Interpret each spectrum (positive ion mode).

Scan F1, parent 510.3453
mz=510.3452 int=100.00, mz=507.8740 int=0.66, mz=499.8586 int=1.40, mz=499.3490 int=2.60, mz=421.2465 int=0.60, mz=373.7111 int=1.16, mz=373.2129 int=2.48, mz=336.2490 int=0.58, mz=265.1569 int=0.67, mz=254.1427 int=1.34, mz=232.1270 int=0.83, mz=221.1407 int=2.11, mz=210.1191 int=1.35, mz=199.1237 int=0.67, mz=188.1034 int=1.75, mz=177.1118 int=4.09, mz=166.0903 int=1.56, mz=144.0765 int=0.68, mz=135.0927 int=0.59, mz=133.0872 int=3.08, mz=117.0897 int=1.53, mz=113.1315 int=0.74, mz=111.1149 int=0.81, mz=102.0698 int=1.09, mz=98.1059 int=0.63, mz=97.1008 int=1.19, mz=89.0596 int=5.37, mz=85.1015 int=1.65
Best ion formula, uncertain: C25H54NO5P2+. This scan alone may not settle the call. Retention time: 487 s.

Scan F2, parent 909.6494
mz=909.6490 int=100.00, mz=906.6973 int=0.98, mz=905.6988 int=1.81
Best ion formula, uncertain: C46H94NaO15+. This ion alone may not settle the call. Retention time: 487 s.

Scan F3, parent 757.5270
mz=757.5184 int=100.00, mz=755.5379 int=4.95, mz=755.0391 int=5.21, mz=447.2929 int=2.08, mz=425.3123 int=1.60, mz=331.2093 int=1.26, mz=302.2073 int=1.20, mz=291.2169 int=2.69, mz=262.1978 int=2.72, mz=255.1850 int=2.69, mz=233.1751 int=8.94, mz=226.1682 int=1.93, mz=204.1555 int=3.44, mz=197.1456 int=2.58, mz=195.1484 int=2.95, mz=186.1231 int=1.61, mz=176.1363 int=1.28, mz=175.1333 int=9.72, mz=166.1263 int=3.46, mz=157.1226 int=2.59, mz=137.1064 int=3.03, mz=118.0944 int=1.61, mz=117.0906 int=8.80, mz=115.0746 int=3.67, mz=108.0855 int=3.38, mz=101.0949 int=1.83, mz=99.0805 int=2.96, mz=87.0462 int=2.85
Fragments with one fitting formula: 157.1226 C9H17O2+, 137.1064 C8H13N2+, 117.0906 C6H13O2+, 99.0805 C6H11O+. No formula scored well. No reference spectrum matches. Retention time: 487 s.

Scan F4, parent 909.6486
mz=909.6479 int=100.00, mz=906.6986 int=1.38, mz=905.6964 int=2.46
Best ion formula, uncertain: C46H94NaO15+. This ion alone may not settle the call. Retention time: 487 s.

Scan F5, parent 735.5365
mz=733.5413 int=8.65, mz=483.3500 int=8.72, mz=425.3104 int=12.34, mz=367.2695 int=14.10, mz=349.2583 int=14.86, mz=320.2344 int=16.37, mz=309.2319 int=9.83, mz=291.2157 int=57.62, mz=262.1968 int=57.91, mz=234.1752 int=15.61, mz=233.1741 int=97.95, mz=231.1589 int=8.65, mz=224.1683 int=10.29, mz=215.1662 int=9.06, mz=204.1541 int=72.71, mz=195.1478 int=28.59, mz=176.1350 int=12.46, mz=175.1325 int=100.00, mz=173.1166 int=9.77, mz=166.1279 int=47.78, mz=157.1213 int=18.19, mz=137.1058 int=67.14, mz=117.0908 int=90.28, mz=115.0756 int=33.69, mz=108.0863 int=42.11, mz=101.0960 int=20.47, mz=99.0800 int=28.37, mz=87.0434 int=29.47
Fragments with one fitting formula: 117.0908 C6H13O2+, 115.0756 C6H11O2+, 101.0960 C6H13O+, 99.0800 C6H11O+, 87.0434 C4H7O2+. No formula scored well. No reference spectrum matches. Retention time: 488 s.

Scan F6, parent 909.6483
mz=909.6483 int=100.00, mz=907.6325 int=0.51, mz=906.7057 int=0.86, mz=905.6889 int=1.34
Best ion formula, uncertain: C46H94NaO15+. This ion alone may not settle the call. Retention time: 488 s.

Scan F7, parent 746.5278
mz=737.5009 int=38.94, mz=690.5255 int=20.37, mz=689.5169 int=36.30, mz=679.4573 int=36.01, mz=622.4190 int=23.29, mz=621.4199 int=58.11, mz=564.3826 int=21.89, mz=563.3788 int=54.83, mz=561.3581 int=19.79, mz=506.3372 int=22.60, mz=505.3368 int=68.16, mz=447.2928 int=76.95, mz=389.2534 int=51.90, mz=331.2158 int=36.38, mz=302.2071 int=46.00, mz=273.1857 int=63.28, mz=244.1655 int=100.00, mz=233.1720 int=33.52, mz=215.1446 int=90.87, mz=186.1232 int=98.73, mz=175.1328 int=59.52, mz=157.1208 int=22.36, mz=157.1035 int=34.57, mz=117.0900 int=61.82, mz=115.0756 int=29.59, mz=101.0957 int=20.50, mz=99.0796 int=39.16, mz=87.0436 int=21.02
Fragments with one fitting formula: 115.0756 C6H11O2+, 101.0957 C6H13O+, 87.0436 C4H7O2+. No formula scored well. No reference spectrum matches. Retention time: 489 s.

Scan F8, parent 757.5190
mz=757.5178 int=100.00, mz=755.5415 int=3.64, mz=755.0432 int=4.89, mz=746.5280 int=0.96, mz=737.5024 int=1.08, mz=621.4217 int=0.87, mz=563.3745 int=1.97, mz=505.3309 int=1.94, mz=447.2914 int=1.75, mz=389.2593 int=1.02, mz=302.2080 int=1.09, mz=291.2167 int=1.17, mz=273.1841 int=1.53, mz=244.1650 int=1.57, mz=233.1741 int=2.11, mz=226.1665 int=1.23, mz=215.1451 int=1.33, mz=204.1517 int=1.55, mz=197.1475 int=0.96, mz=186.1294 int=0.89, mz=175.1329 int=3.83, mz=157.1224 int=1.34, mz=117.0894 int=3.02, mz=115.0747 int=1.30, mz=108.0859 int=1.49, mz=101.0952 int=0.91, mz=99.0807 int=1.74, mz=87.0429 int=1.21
Fragments with one fitting formula: 157.1224 C9H17O2+, 99.0807 C6H11O+. No formula scored well. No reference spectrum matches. Retention time: 489 s.
